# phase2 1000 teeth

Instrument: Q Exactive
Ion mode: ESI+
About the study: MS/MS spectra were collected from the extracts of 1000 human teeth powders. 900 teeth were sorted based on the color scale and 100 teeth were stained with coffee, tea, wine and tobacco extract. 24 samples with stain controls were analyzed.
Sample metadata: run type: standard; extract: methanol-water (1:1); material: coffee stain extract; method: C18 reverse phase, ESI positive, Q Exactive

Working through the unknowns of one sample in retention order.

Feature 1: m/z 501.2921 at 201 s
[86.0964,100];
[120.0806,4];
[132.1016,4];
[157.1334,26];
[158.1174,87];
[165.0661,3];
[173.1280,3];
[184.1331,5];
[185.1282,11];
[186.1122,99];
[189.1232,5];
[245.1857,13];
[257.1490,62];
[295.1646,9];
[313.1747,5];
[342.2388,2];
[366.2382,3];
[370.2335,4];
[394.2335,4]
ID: Fragments with one fitting formula: 158.1174 C8H16NO2+, 157.1334 C8H17N2O+, 86.0964 C5H12N+. Formula: undetermined. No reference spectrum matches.

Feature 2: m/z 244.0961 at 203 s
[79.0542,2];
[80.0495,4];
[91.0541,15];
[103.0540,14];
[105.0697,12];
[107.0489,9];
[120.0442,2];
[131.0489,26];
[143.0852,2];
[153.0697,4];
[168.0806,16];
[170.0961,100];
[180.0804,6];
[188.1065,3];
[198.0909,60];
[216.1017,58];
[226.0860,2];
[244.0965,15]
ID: Likely 2-(2-formylpyrrol-1-yl)-3-phenylpropanoic acid, O=Cc1cccn1C(Cc1ccccc1)C(=O)O (C14H13NO3, [M+H]+).
Peak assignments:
- 244.0965 precursor
- 216.1017 C13H14NO2+ (loss of CO)
- 198.0909 C13H12NO+ (loss of CH2O2)
- 180.0804 C13H10N+ (loss of CH2O2 + H2O)
- 170.0961 C12H12N+ (loss of C2H2O3)
- 168.0806 C12H10N+ (loss of C2H4O3)
- 153.0697 C12H9+ (loss of C2H5NO3)
- 131.0489 C9H7O+
- 107.0489 C7H7O+
- 105.0697 C8H9+
- 103.0540 C8H7+
- 91.0541 C7H7+ benzyl/tropylium
- 80.0495 C5H6N+
Structure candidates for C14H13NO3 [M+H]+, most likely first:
- 2-(2-formylpyrrol-1-yl)-3-phenylpropanoic acid, O=Cc1cccn1C(Cc1ccccc1)C(=O)O, p=71%
- O=C(O)C1=CCC2C(Cc3ccccc3)C(=O)N12, p=4%
- something else, p=25%

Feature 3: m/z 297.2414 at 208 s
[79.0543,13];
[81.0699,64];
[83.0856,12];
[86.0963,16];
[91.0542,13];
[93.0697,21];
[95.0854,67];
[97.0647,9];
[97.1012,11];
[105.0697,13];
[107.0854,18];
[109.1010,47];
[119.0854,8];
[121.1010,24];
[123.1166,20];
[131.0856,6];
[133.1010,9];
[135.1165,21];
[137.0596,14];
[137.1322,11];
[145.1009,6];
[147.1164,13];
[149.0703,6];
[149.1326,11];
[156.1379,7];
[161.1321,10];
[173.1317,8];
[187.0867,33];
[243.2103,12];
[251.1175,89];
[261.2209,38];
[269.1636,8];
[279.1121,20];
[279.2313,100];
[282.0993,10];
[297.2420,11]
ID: Neutral losses: H2O to 279.2313, 2 H2O to 261.2209, 3 H2O to 243.2103. Fragments with one fitting formula: 149.1326 C11H17+, 137.1322 C10H17+, 135.1165 C10H15+, 123.1166 C9H15+, 121.1010 C9H13+, 109.1010 C8H13+, 107.0854 C8H11+, 97.1012 C7H13+, 97.0647 C6H9O+, 95.0854 C7H11+, 93.0697 C7H9+, 91.0542 C7H7+, 86.0963 C5H12N+, 83.0856 C6H11+, 81.0699 C6H9+, 79.0543 C6H7+. Formula: undetermined. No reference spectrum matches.

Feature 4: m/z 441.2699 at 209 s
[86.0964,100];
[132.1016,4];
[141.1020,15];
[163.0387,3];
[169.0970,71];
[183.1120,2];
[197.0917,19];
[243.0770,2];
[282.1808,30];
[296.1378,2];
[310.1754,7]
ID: Tentative composition C21H37N4O6+.
Peak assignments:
- 310.1754 C15H24N3O4+
- 282.1808 C14H24N3O3+
- 197.0917 C9H13N2O3+
- 169.0970 C8H13N2O2+
- 141.1020 C7H13N2O+
- 86.0964 C5H12N+

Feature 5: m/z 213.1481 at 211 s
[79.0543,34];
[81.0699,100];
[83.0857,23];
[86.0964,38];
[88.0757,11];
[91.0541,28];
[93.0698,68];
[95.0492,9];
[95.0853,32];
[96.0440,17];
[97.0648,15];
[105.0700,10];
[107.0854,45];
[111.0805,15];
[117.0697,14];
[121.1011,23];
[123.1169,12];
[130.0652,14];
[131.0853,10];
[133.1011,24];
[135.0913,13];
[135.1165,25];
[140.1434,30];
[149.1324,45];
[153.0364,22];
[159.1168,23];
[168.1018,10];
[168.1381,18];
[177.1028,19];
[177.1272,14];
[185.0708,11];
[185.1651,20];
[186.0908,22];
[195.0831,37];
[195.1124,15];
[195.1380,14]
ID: Neutral losses: H2O to 195.1380, 2 H2O to 177.1272, 3 H2O to 159.1168, CH2O2 + H2O to 149.1324. Fragments with one fitting formula: 168.1381 C10H18NO+, 168.1018 C9H14NO2+, 149.1324 C11H17+, 140.1434 C9H18N+, 135.1165 C10H15+, 123.1169 C9H15+, 121.1011 C9H13+, 111.0805 C7H11O+, 107.0854 C8H11+, 97.0648 C6H9O+, 95.0853 C7H11+, 95.0492 C6H7O+, 93.0698 C7H9+, 83.0857 C6H11+, 81.0699 C6H9+, 79.0543 C6H7+. Formula: undetermined. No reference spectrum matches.

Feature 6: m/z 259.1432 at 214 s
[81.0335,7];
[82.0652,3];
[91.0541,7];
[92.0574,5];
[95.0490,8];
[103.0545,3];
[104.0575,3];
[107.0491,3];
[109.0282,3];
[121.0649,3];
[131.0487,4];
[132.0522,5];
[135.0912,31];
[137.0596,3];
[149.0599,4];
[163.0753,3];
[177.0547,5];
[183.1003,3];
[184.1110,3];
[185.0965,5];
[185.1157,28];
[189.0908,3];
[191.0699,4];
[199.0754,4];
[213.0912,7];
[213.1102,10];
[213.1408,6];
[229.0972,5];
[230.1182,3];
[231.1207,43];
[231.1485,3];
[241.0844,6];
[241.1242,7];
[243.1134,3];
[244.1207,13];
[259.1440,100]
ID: C15H19N2O2+; most likely C15H18N2O2 as [M+H]+. No structure assigned.

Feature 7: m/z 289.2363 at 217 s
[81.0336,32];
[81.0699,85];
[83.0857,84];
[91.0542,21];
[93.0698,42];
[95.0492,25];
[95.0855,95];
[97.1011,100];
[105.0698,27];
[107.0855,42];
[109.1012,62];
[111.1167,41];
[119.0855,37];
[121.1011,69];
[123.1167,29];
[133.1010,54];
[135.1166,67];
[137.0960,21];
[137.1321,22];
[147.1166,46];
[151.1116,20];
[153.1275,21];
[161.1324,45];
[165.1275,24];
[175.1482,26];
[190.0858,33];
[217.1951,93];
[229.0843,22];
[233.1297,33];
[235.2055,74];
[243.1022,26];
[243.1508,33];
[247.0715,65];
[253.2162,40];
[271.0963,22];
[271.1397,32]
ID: C16H33O4+; most likely C16H32O4 as [M+H]+. No structure assigned.
Peak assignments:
- 253.2162 C16H29O2+ (loss of 2 H2O)
- 235.2055 C16H27O+ (loss of 3 H2O)
- 217.1951 C16H25+ (loss of H8O4)
- 175.1482 C13H19+
- 153.1275 C10H17O+
- 151.1116 C10H15O+
- 147.1166 C11H15+
- 137.1321 C10H17+
- 137.0960 C9H13O+
- 135.1166 C10H15+
- 133.1010 C10H13+
- 123.1167 C9H15+
- 121.1011 C9H13+
- 119.0855 C9H11+
- 111.1167 C8H15+
- 109.1012 C8H13+
- 107.0855 C8H11+
- 105.0698 C8H9+
- 97.1011 C7H13+
- 95.0855 C7H11+
- 95.0492 C6H7O+
- 93.0698 C7H9+
- 91.0542 C7H7+
- 83.0857 C6H11+
- 81.0699 C6H9+
- 81.0336 C5H5O+
Structure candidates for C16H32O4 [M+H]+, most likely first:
- 10,16-dihydroxyhexadecanoic acid, O=C(O)CCCCCCCCC(O)CCCCCCO, p=13%
- 9,16-dihydroxy-palmitic acid, O=C(O)CCCCCCCC(O)CCCCCCCO, p=5%
- 11,16-dihydroxyhexadecanoic acid, O=C(O)CCCCCCCCCC(O)CCCCCO, p=3%
- something else, p=79%

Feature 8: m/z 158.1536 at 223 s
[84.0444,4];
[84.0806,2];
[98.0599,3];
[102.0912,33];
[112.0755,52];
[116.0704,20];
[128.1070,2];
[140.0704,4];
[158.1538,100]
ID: C9H20NO+; most likely C9H19NO as [M+H]+. No structure assigned.

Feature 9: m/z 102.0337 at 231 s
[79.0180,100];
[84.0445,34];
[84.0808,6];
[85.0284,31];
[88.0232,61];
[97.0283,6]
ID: Tentative composition C7H4N+. This ion alone may not settle the call. Much of the strong signal is not assigned to this ion.

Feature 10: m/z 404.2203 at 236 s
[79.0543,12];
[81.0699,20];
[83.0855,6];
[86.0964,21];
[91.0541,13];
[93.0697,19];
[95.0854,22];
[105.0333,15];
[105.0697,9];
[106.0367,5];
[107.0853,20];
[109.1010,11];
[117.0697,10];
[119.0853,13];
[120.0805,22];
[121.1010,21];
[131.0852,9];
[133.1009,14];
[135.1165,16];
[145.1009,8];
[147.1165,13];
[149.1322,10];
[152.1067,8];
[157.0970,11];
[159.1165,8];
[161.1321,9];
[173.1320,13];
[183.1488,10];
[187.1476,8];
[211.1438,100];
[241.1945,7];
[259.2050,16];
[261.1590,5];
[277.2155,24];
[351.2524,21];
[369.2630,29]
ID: Fragments with one fitting formula: 173.1320 C13H17+, 161.1321 C12H17+, 159.1165 C12H15+, 157.0970 C7H13N2O2+, 152.1067 C9H14NO+, 149.1322 C11H17+, 147.1165 C11H15+, 145.1009 C11H13+, 135.1165 C10H15+, 133.1009 C10H13+, 131.0852 C10H11+, 121.1010 C9H13+, 120.0805 C8H10N+, 119.0853 C9H11+, 117.0697 C9H9+, 109.1010 C8H13+, 107.0853 C8H11+, 105.0697 C8H9+, 95.0854 C7H11+, 93.0697 C7H9+, 91.0541 C7H7+, 86.0964 C5H12N+, 83.0855 C6H11+, 81.0699 C6H9+, 79.0543 C6H7+. Ranked ion formulas (unconfirmed): C18H34N3O5S+ (85% of fragment height). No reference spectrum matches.

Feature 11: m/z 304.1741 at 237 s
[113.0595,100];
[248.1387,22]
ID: Tentative composition C14H26NO6+. Class: Carboxylic acids and derivatives.
Peak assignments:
- 113.0595 C6H9O2+

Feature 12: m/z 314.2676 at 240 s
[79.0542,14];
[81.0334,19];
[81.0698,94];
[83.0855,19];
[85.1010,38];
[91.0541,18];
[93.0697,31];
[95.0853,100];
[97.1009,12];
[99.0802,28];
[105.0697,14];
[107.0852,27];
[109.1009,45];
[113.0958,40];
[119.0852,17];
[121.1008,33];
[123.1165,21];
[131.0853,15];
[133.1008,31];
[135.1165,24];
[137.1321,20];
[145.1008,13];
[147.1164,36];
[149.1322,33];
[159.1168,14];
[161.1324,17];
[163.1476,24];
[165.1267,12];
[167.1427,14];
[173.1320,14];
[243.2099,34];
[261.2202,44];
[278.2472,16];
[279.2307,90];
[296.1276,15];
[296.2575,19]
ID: C18H36NO3+; most likely C18H32O3 as [M+NH4]+. No structure assigned.
Peak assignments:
- 296.2575 C18H34NO2+ (loss of H2O)
- 279.2307 C18H31O2+ (loss of H2O + NH3)
- 278.2472 C18H32NO+ (loss of 2 H2O)
- 261.2202 C18H29O+ (loss of 2 H2O + NH3)
- 243.2099 C18H27+ (loss of H9NO3)
- 167.1427 C11H19O+
- 165.1267 C11H17O+
- 163.1476 C12H19+
- 161.1324 C12H17+
- 159.1168 C12H15+
- 149.1322 C11H17+
- 147.1164 C11H15+
- 145.1008 C11H13+
- 137.1321 C10H17+
- 135.1165 C10H15+
- 133.1008 C10H13+
- 131.0853 C10H11+
- 123.1165 C9H15+
- 121.1008 C9H13+
- 119.0852 C9H11+
- 113.0958 C7H13O+
- 109.1009 C8H13+
- 107.0852 C8H11+
- 105.0697 C8H9+
- 99.0802 C6H11O+
- 97.1009 C7H13+
- 95.0853 C7H11+
- 93.0697 C7H9+
- 91.0541 C7H7+
- 85.1010 C6H13+
- 83.0855 C6H11+
- 81.0698 C6H9+
- 81.0334 C5H5O+
- 79.0542 C6H7+

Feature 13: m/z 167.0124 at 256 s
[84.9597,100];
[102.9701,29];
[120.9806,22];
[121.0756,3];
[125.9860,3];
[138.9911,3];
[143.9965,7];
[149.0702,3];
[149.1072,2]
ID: Reads as inorganic or metal-containing ion.

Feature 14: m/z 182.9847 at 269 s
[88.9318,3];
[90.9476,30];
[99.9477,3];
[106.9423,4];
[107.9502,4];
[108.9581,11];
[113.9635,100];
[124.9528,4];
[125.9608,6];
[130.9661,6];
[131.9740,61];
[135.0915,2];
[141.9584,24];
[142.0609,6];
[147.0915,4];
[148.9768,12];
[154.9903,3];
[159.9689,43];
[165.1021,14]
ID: Probably not a sample metabolite as such: iron adduct ion, FeC5H7N2O2+.

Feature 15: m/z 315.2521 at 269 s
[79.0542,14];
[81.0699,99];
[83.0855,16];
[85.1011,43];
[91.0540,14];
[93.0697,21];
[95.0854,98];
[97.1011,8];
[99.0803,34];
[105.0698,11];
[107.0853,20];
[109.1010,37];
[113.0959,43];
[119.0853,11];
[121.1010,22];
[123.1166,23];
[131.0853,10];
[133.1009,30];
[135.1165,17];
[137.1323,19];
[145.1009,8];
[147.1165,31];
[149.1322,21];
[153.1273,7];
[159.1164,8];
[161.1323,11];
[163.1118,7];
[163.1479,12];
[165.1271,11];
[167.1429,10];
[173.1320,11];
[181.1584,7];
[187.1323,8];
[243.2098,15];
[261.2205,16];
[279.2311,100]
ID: C18H35O4+; most likely C18H34O4 as [M+H]+. No structure assigned. Class: Fatty Acyls.
Peak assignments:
- 279.2311 C18H31O2+ (loss of 2 H2O)
- 261.2205 C18H29O+ (loss of 3 H2O)
- 243.2098 C18H27+ (loss of H8O4)
- 187.1323 C10H19O3+
- 181.1584 C12H21O+
- 173.1320 C13H17+
- 167.1429 C11H19O+
- 165.1271 C11H17O+
- 163.1479 C12H19+
- 163.1118 C11H15O+
- 161.1323 C12H17+
- 159.1164 C12H15+
- 153.1273 C10H17O+
- 149.1322 C11H17+
- 147.1165 C11H15+
- 145.1009 C11H13+
- 137.1323 C10H17+
- 135.1165 C10H15+
- 133.1009 C10H13+
- 131.0853 C10H11+
- 123.1166 C9H15+
- 121.1010 C9H13+
- 119.0853 C9H11+
- 113.0959 C7H13O+
- 109.1010 C8H13+
- 107.0853 C8H11+
- 105.0698 C8H9+
- 99.0803 C6H11O+
- 97.1011 C7H13+
- 95.0854 C7H11+
- 93.0697 C7H9+
- 91.0540 C7H7+
- 85.1011 C6H13+
- 83.0855 C6H11+
- 81.0699 C6H9+
- 79.0542 C6H7+

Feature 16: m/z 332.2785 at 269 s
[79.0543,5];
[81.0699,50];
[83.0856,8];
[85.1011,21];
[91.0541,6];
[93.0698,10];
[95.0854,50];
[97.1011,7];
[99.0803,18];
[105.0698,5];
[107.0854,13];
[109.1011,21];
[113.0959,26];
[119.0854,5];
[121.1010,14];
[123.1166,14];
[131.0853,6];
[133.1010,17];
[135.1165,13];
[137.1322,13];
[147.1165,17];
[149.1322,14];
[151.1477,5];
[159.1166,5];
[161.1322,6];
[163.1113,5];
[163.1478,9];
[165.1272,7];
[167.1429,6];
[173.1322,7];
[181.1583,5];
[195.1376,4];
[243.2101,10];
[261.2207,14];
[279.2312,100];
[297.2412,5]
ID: C18H38NO4+; most likely C18H34O4 as [M+NH4]+. No structure assigned.
Peak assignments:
- 297.2412 C18H33O3+ (loss of H2O + NH3)
- 279.2312 C18H31O2+ (loss of 2 H2O + NH3)
- 261.2207 C18H29O+ (loss of H9NO3)
- 243.2101 C18H27+ (loss of H11NO4)
- 181.1583 C12H21O+
- 173.1322 C13H17+
- 167.1429 C11H19O+
- 165.1272 C11H17O+
- 163.1478 C12H19+
- 163.1113 C11H15O+
- 161.1322 C12H17+
- 159.1166 C12H15+
- 151.1477 C11H19+
- 149.1322 C11H17+
- 147.1165 C11H15+
- 137.1322 C10H17+
- 135.1165 C10H15+
- 133.1010 C10H13+
- 131.0853 C10H11+
- 123.1166 C9H15+
- 121.1010 C9H13+
- 119.0854 C9H11+
- 113.0959 C7H13O+
- 109.1011 C8H13+
- 107.0854 C8H11+
- 105.0698 C8H9+
- 99.0803 C6H11O+
- 97.1011 C7H13+
- 95.0854 C7H11+
- 93.0698 C7H9+
- 91.0541 C7H7+
- 85.1011 C6H13+
- 83.0856 C6H11+
- 81.0699 C6H9+
- 79.0543 C6H7+
